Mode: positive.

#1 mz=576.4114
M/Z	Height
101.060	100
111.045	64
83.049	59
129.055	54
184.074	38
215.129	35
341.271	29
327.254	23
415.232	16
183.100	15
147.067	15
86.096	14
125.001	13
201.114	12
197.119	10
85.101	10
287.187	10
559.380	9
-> Tentative formulas, best first: C30H58NO9+ (92% of fragment height). Under C30H58NO9+: peaks explained: 559.380 C30H55O9+, 341.271 C20H37O4+, 327.254 C19H35O4+, 287.187 C15H27O5+, 215.129 C11H19O4+, 201.114 C10H17O4+, 197.119 C11H17O3+, 183.100 C10H15O3+, 147.067 C6H11O4+, 129.055 C6H9O3+, 111.045 C6H7O2+, 101.060 C5H9O2+, 86.096 C5H12N+, 85.101 C6H13+, 83.049 C5H7O+. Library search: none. It comes off at 3.8 min.

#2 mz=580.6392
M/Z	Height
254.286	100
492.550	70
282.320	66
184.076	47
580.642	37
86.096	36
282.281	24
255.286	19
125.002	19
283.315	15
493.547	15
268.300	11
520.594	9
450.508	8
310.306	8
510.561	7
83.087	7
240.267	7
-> Low-mass fragments fit 86.096 C5H12N+, 83.087 C6H11+. No confident formula. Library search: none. It comes off at 6.5 min.

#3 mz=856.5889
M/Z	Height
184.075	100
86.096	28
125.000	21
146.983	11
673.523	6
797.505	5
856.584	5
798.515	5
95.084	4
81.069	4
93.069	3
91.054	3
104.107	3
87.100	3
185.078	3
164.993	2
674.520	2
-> Best ion formula, uncertain: C48H84NNaO8P+. Class: Glycerophospholipids. Another ion of the same compound would help confirm this. Confidence 0.89. It comes off at 5.9 min.
Assigned peaks: 856.584 precursor | 797.505 C45H75NaO8P+ loss of C3H9N | 86.096 C5H12N+

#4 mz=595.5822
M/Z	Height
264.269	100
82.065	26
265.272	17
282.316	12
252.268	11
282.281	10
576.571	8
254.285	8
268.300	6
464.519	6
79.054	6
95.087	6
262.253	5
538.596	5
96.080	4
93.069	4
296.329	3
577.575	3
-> Low-mass fragments fit 95.087 C7H11+. Tentative formulas, best first: C37H75N2O3+ (79% of fragment height). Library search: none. It comes off at 6.9 min.

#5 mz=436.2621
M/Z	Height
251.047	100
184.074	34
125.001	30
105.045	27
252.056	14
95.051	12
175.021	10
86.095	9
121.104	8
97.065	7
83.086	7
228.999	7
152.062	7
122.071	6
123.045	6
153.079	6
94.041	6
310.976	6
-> Best ion formula, uncertain: C24H39NO4P+. Confidence 0.58. It comes off at 4.1 min.
Assigned peaks: 251.047 C12H12O4P+ loss of C12H27N | 97.065 C6H9O+ | 83.086 C6H11+

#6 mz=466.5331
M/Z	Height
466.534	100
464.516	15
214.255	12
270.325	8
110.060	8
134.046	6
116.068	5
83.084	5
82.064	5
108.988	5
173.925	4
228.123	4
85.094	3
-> Best ion formula, uncertain: C32H68N+. It comes off at 5.6 min.

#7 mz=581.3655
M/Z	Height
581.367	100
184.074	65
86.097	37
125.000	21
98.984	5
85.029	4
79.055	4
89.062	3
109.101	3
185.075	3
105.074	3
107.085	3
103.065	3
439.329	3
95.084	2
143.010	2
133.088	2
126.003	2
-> Low-mass fragments fit 86.097 C5H12N+, 79.055 C6H7+. No confident formula. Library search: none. It comes off at 3.7 min.

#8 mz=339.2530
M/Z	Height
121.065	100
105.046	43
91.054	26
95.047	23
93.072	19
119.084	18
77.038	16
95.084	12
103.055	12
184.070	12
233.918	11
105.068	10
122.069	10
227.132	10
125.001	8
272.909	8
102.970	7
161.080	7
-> Ion C20H35O4+, likely [M+H]+ of C20H34O4; structure open. Confidence 0.71. It comes off at 3.1 min.
Assigned peaks: 161.080 C7H13O4+ loss of C13H22 | 121.065 C8H9O+ | 105.068 C8H9+ | 103.055 C8H7+ | 95.084 C7H11+ | 93.072 C7H9+ | 91.054 C7H7+ | 77.038 C6H5+

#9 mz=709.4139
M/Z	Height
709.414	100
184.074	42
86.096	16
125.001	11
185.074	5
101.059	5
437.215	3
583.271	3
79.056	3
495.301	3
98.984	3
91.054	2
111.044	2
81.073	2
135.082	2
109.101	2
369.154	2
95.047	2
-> Low-mass fragments fit 86.096 C5H12N+, 79.056 C6H7+. No confident formula. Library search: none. It comes off at 4.0 min.

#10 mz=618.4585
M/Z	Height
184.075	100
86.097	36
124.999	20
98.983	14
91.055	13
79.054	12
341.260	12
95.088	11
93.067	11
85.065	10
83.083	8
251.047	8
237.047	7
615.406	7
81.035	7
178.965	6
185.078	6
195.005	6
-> Low-mass fragments fit 86.097 C5H12N+, 81.035 C5H5O+. No confident formula. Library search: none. It comes off at 4.2 min.

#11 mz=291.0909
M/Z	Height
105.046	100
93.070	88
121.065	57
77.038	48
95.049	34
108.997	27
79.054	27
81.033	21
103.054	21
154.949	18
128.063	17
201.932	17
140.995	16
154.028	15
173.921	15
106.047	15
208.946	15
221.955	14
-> Tentative formulas, best first: C13H15N4O2S+ (77% of fragment height). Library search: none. It comes off at 2.9 min.

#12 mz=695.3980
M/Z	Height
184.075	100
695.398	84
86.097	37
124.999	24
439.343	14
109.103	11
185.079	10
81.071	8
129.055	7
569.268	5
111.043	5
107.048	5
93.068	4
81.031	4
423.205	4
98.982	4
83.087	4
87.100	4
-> Low-mass fragments fit 109.103 C8H13+, 86.097 C5H12N+, 81.071 C6H9+. No confident formula. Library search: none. It comes off at 3.8 min.

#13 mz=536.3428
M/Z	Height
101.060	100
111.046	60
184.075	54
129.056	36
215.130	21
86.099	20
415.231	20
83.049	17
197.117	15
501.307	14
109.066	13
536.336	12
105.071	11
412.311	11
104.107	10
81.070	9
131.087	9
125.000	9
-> Losses from the precursor: H2O + NH3 to 501.307. Low-mass fragments fit 104.107 C5H14NO+. No confident formula. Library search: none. It comes off at 2.7 min.

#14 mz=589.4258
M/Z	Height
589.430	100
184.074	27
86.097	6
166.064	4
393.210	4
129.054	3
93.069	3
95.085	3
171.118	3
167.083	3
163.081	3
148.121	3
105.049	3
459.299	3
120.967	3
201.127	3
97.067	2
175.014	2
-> Low-mass fragments fit 97.067 C6H9O+, 86.097 C5H12N+. No confident formula. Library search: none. It comes off at 3.7 min.

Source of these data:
Species: Mus musculus
Instrument: maXis
Health: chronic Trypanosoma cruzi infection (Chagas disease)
Material: heart tissue
Project: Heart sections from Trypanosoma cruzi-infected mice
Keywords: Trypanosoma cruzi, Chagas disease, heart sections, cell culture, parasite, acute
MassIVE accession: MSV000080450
